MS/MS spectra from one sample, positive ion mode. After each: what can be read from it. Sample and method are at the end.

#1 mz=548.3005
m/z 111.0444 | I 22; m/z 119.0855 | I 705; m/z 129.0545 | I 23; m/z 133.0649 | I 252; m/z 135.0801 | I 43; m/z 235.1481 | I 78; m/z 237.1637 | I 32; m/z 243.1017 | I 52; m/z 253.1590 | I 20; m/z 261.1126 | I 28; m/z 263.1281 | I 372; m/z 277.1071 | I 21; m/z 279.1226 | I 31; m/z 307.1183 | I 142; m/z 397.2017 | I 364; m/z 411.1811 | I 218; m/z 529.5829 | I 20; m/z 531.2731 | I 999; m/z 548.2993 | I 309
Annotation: Ion C33H42NO6+, likely [M+NH4]+ of C33H38O6; structure open. Confidence 0.89. Elutes at 130 s.
Fragment ions: 119.0855 = C9H11+; 133.0649 = C9H9O+; 135.0801 = C9H11O+; 235.1481 = C18H19+; 243.1017 = C15H15O3+; 263.1281 = C15H19O4+; 307.1183 = C16H19O6+; 397.2017 = C24H29O5+; 411.1811 = C24H27O6+; 531.2731 = C33H39O6+ (NH3 lost); 548.2993 = C33H42NO6+ precursor

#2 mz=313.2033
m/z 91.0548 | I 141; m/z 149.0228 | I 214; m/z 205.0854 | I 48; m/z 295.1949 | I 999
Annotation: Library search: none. Ranked ion formulas (unconfirmed): C16H30N2O2P+ (score 0.61, explains 60%). Top candidate: [M+H]+ of C16H29N2O2P. Fragments with one fitting formula: 91.0548 C7H7+. Elutes at 132 s.

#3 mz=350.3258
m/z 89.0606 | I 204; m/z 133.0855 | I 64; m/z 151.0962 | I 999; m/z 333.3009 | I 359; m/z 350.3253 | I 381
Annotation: [M+NH4]+ of C19H40O4; a weak lead is 2-[2-(2-tridecoxyethoxy)ethoxy]ethanol, CCCCCCCCCCCCCOCCOCCOCCO or something close to it. Class: Organooxygen compounds. Confidence 0.51. Elutes at 132 s.
Structure candidates for C19H40O4 [M+NH4]+, most likely first: 2-[2-(2-tridecoxyethoxy)ethoxy]ethanol, CCCCCCCCCCCCCOCCOCCOCCO 0.51; other 0.49
Fragment ions: 151.0962 = C6H15O4+; 333.3009 = C19H41O4+ (NH3 lost); 350.3253 = C19H44NO4+ precursor

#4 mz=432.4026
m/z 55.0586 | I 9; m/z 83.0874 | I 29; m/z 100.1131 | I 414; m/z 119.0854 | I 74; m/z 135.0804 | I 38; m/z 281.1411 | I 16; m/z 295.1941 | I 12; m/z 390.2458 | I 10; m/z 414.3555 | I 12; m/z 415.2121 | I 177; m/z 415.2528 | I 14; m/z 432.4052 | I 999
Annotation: Tentative composition C25H54NO4+. Confidence 0.58. Elutes at 132 s.
Fragment ions: 100.1131 = C6H14N+; 119.0854 = C9H11+; 135.0804 = C9H11O+; 432.4052 = C25H54NO4+ precursor

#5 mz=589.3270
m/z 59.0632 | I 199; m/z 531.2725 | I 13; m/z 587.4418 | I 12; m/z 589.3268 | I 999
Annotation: Tentative composition C35H45N2O6+. Another ion of the same compound would help confirm this. Elutes at 133 s.

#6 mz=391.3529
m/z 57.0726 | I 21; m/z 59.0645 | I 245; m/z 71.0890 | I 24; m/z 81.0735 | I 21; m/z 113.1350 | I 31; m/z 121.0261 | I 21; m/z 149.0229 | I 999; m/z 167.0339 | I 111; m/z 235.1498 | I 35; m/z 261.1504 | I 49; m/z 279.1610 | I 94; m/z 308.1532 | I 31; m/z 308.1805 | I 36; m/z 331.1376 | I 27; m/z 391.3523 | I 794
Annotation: The ion is C21H47N2O4+. Another ion of the same compound would help confirm this. Elutes at 135 s.

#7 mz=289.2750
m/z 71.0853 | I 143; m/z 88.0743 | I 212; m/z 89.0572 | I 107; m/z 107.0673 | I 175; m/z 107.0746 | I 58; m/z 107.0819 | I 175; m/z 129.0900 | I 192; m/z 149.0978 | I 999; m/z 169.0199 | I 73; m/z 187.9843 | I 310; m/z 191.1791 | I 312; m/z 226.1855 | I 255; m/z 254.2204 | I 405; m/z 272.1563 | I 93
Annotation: Tentative composition C17H37O3+. A better scan would help confirm this. Elutes at 137 s.

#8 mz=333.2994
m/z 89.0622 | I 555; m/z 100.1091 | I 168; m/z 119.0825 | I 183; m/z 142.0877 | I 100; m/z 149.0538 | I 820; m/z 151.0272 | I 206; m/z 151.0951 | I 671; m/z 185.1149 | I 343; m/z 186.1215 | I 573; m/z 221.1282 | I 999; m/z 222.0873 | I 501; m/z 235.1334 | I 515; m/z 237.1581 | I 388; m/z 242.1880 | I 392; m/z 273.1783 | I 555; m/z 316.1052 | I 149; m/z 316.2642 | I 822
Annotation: Tentative composition C19H41O4+. A better scan would help confirm this. Elutes at 137 s.

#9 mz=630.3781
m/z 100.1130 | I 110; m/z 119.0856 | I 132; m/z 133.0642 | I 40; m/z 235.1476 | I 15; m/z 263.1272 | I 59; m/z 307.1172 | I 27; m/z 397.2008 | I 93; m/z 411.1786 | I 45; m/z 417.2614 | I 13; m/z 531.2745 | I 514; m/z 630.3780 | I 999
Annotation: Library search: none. Ranked ion formulas (unconfirmed): C32H57NO9P+ (score 0.22, explains 95%); C39H52NO6+ (score 0.21, explains 95%). Fragments with one fitting formula: 119.0856 C9H11+, 100.1130 C6H14N+. Elutes at 138 s.

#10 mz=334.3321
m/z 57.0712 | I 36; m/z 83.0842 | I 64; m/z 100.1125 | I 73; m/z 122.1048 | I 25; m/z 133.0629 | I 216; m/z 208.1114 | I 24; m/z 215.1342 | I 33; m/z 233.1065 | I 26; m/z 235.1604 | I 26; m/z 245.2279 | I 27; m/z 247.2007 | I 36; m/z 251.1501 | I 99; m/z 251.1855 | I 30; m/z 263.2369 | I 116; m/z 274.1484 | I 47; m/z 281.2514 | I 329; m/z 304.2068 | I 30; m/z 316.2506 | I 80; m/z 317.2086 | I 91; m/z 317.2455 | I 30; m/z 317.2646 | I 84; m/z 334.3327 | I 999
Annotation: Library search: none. No formula scored well. Fragments with one fitting formula: 100.1125 C6H14N+. Elutes at 140 s.

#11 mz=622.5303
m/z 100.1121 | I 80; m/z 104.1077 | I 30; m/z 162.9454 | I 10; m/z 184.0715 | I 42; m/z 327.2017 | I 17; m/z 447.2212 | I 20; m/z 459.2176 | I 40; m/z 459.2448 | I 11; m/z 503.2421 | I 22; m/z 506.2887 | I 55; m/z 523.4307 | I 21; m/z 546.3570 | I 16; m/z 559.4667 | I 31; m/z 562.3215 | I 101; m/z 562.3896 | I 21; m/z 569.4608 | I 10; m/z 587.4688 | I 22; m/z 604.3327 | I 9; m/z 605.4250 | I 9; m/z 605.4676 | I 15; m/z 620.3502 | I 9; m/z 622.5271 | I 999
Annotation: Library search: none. No formula scored well. Fragments with one fitting formula: 104.1077 C5H14NO+, 100.1121 C6H14N+. Commonly read as 104.1077 (choline), though other structures fit. Elutes at 141 s.

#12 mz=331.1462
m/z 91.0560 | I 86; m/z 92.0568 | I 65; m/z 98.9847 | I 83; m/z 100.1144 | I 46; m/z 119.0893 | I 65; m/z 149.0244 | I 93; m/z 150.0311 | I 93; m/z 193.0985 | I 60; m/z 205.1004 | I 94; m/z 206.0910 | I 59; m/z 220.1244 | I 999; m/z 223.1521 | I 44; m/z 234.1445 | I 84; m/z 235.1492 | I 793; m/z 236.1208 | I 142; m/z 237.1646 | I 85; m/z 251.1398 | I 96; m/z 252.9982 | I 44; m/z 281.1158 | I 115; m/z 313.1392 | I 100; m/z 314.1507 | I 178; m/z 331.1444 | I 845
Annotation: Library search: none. Ranked ion formulas (unconfirmed): C18H20FN2O3+ (score 0.43, explains 57%). Elutes at 142 s.

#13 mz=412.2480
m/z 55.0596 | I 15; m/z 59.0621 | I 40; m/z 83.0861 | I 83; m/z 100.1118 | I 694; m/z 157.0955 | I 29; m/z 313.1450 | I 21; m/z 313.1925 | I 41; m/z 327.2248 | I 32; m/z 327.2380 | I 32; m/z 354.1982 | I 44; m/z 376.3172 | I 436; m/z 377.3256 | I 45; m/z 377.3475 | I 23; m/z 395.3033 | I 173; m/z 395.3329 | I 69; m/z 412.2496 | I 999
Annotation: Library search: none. No formula scored well. Fragments with one fitting formula: 100.1118 C6H14N+, 83.0861 C6H11+. Elutes at 142 s.

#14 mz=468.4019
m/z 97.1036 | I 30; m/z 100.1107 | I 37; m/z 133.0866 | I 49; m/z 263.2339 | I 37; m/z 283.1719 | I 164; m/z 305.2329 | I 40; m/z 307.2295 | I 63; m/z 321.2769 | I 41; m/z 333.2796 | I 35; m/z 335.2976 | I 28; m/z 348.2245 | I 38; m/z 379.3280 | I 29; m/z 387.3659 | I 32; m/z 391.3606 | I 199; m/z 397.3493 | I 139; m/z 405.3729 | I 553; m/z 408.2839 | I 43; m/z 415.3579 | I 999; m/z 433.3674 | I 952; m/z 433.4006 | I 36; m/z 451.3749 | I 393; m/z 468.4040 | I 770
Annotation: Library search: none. Ranked ion formulas (unconfirmed): C28H54NO4+ (score 0.53, explains 44%). If C28H54NO4+: assigned ions: 433.3674 C28H49O3+, 415.3579 C28H47O2+, 405.3729 C27H49O2+, 321.2769 C21H37O2+. Mass differences fit NH3 to 451.3749. Elutes at 143 s.

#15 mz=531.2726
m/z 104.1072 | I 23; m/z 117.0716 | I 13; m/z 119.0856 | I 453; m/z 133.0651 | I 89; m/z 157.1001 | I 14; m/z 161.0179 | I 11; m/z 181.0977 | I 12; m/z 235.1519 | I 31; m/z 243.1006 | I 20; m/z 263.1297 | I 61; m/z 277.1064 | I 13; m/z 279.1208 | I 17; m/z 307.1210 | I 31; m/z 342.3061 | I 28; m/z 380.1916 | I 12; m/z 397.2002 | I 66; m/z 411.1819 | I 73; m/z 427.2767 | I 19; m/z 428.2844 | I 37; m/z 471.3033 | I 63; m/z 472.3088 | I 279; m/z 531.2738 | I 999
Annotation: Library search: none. No formula scored well. Fragments with one fitting formula: 119.0856 C9H11+, 104.1072 C5H14NO+. Elutes at 143 s.

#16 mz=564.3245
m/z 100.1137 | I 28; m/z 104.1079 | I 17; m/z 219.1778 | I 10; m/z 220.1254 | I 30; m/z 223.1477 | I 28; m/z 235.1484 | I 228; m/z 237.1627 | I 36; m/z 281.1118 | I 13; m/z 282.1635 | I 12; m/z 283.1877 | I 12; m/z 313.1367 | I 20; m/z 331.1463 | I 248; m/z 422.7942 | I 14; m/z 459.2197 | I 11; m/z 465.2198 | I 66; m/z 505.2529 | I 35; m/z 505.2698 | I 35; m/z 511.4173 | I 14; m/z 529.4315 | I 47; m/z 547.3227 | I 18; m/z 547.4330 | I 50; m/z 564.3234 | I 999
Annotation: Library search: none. No formula scored well. Mass differences fit C3H9N to 505.2529. Fragments with one fitting formula: 104.1079 C5H14NO+. Elutes at 143 s.

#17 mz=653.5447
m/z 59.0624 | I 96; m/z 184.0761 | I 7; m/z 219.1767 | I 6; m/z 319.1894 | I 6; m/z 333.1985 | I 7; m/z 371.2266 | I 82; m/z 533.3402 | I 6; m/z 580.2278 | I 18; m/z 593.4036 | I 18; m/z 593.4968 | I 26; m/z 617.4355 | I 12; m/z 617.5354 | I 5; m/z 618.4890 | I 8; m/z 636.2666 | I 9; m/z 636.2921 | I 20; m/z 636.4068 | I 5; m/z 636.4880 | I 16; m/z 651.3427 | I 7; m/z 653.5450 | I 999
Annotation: The ion is C38H73N2O6+. Another ion of the same compound would help confirm this. Elutes at 144 s.

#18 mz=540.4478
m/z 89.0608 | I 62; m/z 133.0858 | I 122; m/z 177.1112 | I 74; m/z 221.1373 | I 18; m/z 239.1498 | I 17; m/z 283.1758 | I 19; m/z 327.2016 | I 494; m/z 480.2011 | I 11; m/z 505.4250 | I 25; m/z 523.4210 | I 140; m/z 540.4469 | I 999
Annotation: Ion C28H62NO8+, likely [M+NH4]+ of C28H58O8; structure open. Confidence 0.87. Elutes at 145 s.
Structure candidates for C28H58O8 [M+NH4]+, most likely first: CCCCCCCCCCCCCCOCCOCCOCCOCCOCCOCCOCCO 0.26; CCCCCCCCCCCCC(C)OCCOCCOCCOCCOCCOCCOCCO (in silico) 0.06; other 0.68
Fragment ions: 327.2016 = C14H31O8+; 523.4210 = C28H59O8+ (NH3 lost); 540.4469 = C28H62NO8+ precursor

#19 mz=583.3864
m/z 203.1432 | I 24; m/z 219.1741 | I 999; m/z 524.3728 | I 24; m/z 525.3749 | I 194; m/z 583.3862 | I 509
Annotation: Tentative composition C33H51N4O5+. Confidence 0.57. Elutes at 146 s.
Structure candidates for C33H47N3O5 [M+NH4]+, most likely first: CC(C)(C)c1cc(Cn2c(=O)[nH]c(=O)n(Cc3cc(C(C)(C)C)c(O)c(C(C)(C)C)c3)c2=O)cc(C(C)(C)C)c1O 0.46; other 0.54
Fragment ions: 219.1741 = C15H23O+; 583.3862 = C33H51N4O5+ precursor

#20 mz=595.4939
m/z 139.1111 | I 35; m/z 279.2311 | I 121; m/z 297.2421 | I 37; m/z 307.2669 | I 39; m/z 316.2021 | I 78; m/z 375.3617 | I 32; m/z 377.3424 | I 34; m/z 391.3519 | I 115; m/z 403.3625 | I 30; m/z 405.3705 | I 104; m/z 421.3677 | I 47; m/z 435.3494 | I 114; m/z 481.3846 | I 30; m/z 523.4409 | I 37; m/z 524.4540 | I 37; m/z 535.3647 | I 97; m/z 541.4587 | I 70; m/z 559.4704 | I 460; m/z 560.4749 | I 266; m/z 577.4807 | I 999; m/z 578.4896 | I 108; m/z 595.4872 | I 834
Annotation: Ion C36H67O6+, likely [M+H]+ of C36H66O6; structure open. Confidence 0.85. Elutes at 146 s.
Fragment ions: 279.2311 = C18H31O2+; 405.3705 = C27H49O2+; 421.3677 = C27H49O3+; 435.3494 = C27H47O4+; 541.4587 = C36H61O3+ (3 H2O lost); 559.4704 = C36H63O4+ (2 H2O lost); 577.4807 = C36H65O5+ (H2O lost); 578.4896 = C36H66O5+•; 595.4872 = C36H67O6+ precursor

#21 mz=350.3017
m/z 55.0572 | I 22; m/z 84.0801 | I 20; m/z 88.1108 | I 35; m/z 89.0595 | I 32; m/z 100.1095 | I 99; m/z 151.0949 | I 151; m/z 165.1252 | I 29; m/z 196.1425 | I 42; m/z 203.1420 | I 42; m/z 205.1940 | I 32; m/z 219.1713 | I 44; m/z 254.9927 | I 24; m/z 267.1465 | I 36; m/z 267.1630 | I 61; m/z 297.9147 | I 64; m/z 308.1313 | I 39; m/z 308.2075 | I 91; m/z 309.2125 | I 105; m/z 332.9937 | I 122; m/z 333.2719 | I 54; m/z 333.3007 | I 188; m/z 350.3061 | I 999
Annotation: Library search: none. No formula scored well. Fragments with one fitting formula: 89.0595 C4H9O2+, 84.0801 C5H10N+. Commonly read as 89.0595 (polyethylene glycol unit), though other structures fit. Elutes at 147 s.

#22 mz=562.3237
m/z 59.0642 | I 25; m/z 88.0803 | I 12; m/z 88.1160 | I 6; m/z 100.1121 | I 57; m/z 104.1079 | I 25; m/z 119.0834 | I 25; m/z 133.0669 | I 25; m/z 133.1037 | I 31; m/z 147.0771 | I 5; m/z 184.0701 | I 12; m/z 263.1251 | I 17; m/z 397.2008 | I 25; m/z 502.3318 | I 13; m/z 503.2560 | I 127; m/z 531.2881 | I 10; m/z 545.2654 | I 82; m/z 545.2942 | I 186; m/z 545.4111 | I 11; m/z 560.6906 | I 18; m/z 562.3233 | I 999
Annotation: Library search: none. No formula scored well. Fragments with one fitting formula: 104.1079 C5H14NO+, 100.1121 C6H14N+. Elutes at 148 s.

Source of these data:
Organism: Homo sapiens
Study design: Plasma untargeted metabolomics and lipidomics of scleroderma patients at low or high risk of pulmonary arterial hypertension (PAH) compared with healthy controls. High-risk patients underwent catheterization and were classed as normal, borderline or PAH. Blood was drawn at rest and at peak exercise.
Material: plasma
Treatment: peak exercise
Method: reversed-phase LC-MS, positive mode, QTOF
Clinical group: scleroderma with PAH
Dataset: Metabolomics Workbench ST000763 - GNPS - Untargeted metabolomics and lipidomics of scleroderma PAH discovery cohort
